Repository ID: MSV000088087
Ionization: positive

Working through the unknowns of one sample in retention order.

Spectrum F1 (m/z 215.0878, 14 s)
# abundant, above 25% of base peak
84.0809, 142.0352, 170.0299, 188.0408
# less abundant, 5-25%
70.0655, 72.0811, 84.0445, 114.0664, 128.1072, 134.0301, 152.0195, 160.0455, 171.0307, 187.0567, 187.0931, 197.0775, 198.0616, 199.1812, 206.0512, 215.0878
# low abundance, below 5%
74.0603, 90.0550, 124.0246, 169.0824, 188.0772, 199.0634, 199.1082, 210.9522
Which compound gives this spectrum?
Precursor loses NH3 to 198.0616, C2H7N to 170.0299. Low-mass fragments fit 114.0664 C4H8N3O+.

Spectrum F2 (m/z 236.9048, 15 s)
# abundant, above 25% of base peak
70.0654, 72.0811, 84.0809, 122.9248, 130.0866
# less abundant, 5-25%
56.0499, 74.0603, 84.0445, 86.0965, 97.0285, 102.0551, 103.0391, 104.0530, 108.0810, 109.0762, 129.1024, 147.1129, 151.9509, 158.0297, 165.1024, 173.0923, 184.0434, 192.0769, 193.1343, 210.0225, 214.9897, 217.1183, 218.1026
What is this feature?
No annotation.

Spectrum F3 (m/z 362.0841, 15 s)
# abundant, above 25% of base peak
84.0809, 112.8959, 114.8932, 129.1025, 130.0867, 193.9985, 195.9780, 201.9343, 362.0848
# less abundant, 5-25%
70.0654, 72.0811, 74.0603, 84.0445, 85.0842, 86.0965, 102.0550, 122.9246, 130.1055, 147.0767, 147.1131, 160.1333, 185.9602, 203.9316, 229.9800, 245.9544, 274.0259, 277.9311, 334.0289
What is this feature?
Low-mass fragments fit 160.1333 C8H18NO2+, 147.1131 C6H15N2O2+, 147.0767 C5H11N2O3+, 130.0867 C6H12NO2+, 129.1025 C6H13N2O+, 102.0550 C4H8NO2+, 86.0965 C5H12N+, 84.0809 C5H10N+, 84.0445 C4H6NO+, 74.0603 C3H8NO+, 72.0811 C4H10N+, 70.0654 C4H8N+. Commonly read as 84.0809 (lysine or pipecolate immonium), 70.0654 (proline immonium), though other structures fit.

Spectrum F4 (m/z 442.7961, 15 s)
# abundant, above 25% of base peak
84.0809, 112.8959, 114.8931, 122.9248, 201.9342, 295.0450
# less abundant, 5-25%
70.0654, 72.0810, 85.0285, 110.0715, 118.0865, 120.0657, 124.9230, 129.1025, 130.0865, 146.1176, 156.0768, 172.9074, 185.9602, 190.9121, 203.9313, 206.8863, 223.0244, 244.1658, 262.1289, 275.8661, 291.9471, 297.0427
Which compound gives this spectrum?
Low-mass fragments fit 156.0768 C6H10N3O2+, 146.1176 C7H16NO2+, 130.0865 C6H12NO2+, 129.1025 C6H13N2O+, 120.0657 C4H10NO3+, 118.0865 C5H12NO2+, 110.0715 C5H8N3+, 85.0285 C4H5O2+, 84.0809 C5H10N+, 72.0810 C4H10N+, 70.0654 C4H8N+. Commonly read as 110.0715 (histidine immonium), 84.0809 (lysine or pipecolate immonium), 70.0654 (proline immonium), though other structures fit.

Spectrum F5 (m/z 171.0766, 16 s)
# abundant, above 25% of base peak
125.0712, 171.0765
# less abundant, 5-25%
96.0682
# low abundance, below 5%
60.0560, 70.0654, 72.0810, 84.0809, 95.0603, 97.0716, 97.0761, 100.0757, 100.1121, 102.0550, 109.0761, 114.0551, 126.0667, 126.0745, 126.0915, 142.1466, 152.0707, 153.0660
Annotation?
Tentatively 1-methyl-5-imidazolelactic acid, Cn1cncc1CC(O)C(=O)O (C7H10N2O3, [M+H]+). Class: Azoles.
Possible structures for C7H10N2O3 [M+H]+ (probability): 1-methyl-5-imidazolelactic acid, Cn1cncc1CC(O)C(=O)O: 64% | none of these: 36%
Peak formulas, by exact mass: 171.0765 = precursor | 125.0712 = C6H9N2O+ loss of CH2O2 | 100.0757 = C5H10NO+ loss of C2HNO2 | 97.0761 = C5H9N2+ loss of C2H2O3 | 95.0603 = C5H7N2+ loss of C2H4O3 | 84.0809 = C5H10N+ loss of C2HNO3 | 72.0810 = C4H10N+ loss of C3HNO3 | 70.0654 = C4H8N+

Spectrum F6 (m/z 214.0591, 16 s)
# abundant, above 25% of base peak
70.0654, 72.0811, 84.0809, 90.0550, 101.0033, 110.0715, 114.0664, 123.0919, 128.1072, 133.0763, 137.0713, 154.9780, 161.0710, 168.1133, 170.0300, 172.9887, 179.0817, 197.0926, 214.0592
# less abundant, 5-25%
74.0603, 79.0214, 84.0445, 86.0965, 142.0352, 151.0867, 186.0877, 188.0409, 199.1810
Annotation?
Ion formula probably C6H13KN3O3+. This scan alone may not settle the call. Some main peaks are unassigned, so the spectrum may be mixed.

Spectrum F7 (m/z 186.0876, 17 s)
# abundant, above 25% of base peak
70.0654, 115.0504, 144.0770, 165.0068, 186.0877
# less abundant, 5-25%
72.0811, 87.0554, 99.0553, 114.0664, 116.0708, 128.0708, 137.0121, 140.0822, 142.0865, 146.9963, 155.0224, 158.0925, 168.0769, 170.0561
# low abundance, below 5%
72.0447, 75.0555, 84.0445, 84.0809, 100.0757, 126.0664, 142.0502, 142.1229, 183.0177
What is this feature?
Ion formula probably C7H12N3O3+.
Peak formulas, by exact mass: 186.0877 = precursor | 170.0561 = C6H8N3O3+ loss of CH4 | 168.0769 = C7H10N3O2+ loss of H2O | 158.0925 = C6H12N3O2+ loss of CO | 144.0770 = C5H10N3O2+ loss of C2H2O | 140.0822 = C6H10N3O+ loss of CH2O2 | 128.0708 = C6H10NO2+ loss of CH2N2O | 116.0708 = C5H10NO2+ loss of C2H2N2O | 115.0504 = C4H7N2O2+ loss of C3H5NO | 114.0664 = C4H8N3O+ loss of C3H4O2 | 100.0757 = C5H10NO+ loss of C2H2N2O2 | 99.0553 = C4H7N2O+ loss of C3H5NO2 | 87.0554 = C3H7N2O+ loss of C4H5NO2 | 84.0809 = C5H10N+ | 84.0445 = C4H6NO+ | 72.0811 = C4H10N+ | 70.0654 = C4H8N+

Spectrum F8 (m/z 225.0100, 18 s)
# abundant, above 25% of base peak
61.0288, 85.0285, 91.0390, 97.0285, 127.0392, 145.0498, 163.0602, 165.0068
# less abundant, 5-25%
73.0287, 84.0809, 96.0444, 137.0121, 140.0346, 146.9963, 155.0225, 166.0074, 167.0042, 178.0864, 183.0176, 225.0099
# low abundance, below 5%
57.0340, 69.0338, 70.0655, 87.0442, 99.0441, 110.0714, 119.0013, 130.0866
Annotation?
Unknown.

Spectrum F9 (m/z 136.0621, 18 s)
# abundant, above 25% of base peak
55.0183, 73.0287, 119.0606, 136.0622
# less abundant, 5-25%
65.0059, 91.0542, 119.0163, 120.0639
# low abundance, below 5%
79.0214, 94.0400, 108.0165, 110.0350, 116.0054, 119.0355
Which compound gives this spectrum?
Ion formula probably C5H6N5+. This scan alone may not settle the call. Some main peaks are unassigned, so the spectrum may be mixed.

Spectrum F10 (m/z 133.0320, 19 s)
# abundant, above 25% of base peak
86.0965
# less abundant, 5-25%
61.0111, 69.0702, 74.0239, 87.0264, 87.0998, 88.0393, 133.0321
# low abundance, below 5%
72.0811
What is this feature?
Precursor loses CH2O2 to 87.0264. Low-mass fragments fit 69.0702 C5H9+.

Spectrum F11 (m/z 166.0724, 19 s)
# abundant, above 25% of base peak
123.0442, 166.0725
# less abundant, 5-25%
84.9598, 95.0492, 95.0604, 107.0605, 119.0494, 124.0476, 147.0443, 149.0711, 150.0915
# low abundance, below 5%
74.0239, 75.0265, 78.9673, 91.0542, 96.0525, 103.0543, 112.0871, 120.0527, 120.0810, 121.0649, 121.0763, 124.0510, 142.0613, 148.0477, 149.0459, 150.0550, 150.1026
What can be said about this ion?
Ion formula probably C6H8N5O+.

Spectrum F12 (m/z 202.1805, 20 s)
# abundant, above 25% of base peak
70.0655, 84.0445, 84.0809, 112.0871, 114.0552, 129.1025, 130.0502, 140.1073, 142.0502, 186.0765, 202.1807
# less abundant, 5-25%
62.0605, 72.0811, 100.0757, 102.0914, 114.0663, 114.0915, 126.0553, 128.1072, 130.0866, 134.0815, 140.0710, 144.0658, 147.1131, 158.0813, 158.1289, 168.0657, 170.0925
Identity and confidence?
Ion formula probably C11H24NO2+.

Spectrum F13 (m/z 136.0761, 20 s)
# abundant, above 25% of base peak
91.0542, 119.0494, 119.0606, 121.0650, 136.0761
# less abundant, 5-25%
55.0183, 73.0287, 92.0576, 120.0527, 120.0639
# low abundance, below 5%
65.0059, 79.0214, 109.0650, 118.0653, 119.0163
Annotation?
The ion is C8H10NO+. Possibly formed in the source.

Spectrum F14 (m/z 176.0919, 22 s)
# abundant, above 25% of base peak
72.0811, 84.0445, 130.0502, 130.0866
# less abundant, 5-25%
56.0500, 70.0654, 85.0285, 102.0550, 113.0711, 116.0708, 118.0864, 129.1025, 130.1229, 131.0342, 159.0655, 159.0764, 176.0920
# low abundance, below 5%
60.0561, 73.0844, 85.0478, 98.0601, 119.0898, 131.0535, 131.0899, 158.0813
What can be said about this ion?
[M+H]+ of C7H13NO4, probably Poly(gamma-ethyl L-glutamate), CCOC(=O)CCC(N)C(=O)O. Class: Carboxylic acids and derivatives.
Possible structures for C7H13NO4 [M+H]+ (probability): Poly(gamma-ethyl L-glutamate), CCOC(=O)CCC(N)C(=O)O: 73% | none of these: 27%
Peak formulas, by exact mass: 176.0920 = precursor | 159.0655 = C7H11O4+ loss of NH3 | 158.0813 = C7H12NO3+ loss of H2O | 131.0342 = C5H7O4+ loss of C2H7N | 130.0866 = C6H12NO2+ loss of CH2O2 | 130.0502 = C5H8NO3+ loss of C2H6O | 118.0864 = C5H12NO2+ loss of C2H2O2 | 116.0708 = C5H10NO2+ loss of C2H4O2 | 102.0550 = C4H8NO2+ (piece *CCC(N)C(=O)O) | 85.0285 = C4H5O2+ loss of C3H9NO2 | 84.0445 = C4H6NO+ loss of C3H8O3 | 72.0811 = C4H10N+ | 70.0654 = C4H8N+ | 56.0500 = C3H6N+

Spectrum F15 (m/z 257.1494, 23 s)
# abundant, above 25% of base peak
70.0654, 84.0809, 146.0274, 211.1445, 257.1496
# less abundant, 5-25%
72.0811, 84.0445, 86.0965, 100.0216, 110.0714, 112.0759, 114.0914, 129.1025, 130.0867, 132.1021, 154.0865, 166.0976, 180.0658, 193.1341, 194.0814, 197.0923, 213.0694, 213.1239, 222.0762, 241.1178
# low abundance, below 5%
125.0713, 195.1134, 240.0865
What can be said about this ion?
Ion formula probably C12H21N2O4+. Class: Carboxylic acids and derivatives.
Peak formulas, by exact mass: 257.1496 = precursor | 241.1178 = C11H17N2O4+ loss of CH4 | 213.1239 = C10H17N2O3+ loss of C2H4O | 211.1445 = C11H19N2O2+ loss of CH2O2 | 197.0923 = C9H13N2O3+ loss of C3H8O | 195.1134 = C10H15N2O2+ loss of C2H6O2 | 194.0814 = C10H12NO3+ loss of C2H9NO | 193.1341 = C11H17N2O+ loss of CH2O2 + H2O | 180.0658 = C9H10NO3+ loss of C3H11NO | 154.0865 = C8H12NO2+ | 132.1021 = C6H14NO2+ | 130.0867 = C6H12NO2+ | 129.1025 = C6H13N2O+ | 125.0713 = C6H9N2O+ | 114.0914 = C6H12NO+ | 112.0759 = C6H10NO+ | 86.0965 = C5H12N+ | 84.0809 = C5H10N+ | 84.0445 = C4H6NO+ | 72.0811 = C4H10N+ | 70.0654 = C4H8N+

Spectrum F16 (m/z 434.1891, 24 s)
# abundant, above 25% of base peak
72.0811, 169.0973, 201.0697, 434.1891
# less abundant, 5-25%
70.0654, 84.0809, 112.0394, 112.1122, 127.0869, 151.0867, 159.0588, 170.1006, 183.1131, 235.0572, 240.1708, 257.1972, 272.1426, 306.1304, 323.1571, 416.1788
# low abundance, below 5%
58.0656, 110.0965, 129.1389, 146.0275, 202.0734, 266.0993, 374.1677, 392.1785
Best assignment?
C17H32N5O4S2+; most likely C17H31N5O4S2 as [M+H]+. No structure assigned. Class: Carboxylic acids and derivatives.
Peak formulas, by exact mass: 434.1891 = precursor | 416.1788 = C17H30N5O3S2+ loss of H2O | 392.1785 = C15H30N5O3S2+ loss of C2H2O | 374.1677 = C15H28N5O2S2+ loss of C2H4O2 | 323.1571 = C12H27N4O2S2+ | 306.1304 = C12H24N3O2S2+ | 272.1426 = C12H22N3O2S+ | 266.0993 = C9H20N3O2S2+ | 257.1972 = C12H25N4O2+ | 240.1708 = C12H22N3O2+ | 183.1131 = C9H15N2O2+ | 169.0973 = C8H13N2O2+ | 159.0588 = C6H11N2OS+ | 151.0867 = C8H11N2O+ | 146.0275 = C5H8NO2S+ | 129.1389 = C7H17N2+ | 127.0869 = C6H11N2O+ | 112.1122 = C7H14N+ | 112.0394 = C5H6NO2+ | 110.0965 = C7H12N+ | 84.0809 = C5H10N+ | 72.0811 = C4H10N+ | 70.0654 = C4H8N+ | 58.0656 = C3H8N+

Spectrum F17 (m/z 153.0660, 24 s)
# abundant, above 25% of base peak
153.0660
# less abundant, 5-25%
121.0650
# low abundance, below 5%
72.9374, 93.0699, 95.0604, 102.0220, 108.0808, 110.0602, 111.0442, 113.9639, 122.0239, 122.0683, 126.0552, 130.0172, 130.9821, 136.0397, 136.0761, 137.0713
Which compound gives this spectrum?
The ion is C7H9N2O2+.

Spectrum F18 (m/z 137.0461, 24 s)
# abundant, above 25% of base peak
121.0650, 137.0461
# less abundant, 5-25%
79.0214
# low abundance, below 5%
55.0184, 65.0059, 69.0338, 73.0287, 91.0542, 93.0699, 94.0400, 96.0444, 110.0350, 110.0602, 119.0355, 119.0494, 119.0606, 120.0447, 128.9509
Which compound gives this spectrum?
The ion is C5H5N4O+.

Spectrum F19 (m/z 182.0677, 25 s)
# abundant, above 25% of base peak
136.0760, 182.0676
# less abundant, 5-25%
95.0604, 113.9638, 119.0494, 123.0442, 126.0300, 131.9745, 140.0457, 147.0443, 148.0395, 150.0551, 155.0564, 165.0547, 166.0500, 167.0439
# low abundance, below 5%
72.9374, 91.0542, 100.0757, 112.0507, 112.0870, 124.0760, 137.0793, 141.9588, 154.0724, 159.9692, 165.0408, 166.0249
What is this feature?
Ion formula probably C6H8N5O2+. This scan alone may not settle the call.
